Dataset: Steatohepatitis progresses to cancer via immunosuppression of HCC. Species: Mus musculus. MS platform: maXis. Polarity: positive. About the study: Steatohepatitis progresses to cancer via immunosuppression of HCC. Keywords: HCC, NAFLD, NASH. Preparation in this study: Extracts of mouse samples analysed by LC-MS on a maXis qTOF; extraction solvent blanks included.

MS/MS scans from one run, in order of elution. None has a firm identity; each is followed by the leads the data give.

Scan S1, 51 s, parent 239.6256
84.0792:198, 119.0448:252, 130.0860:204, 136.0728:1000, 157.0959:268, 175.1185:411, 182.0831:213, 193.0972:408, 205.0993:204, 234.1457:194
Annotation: Unassigned.

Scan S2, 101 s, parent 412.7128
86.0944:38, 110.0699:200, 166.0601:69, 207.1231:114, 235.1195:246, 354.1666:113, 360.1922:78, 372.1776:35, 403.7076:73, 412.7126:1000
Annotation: Unassigned.

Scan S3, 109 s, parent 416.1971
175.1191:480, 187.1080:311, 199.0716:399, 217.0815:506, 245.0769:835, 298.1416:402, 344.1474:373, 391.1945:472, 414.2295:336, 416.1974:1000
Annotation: No annotation.
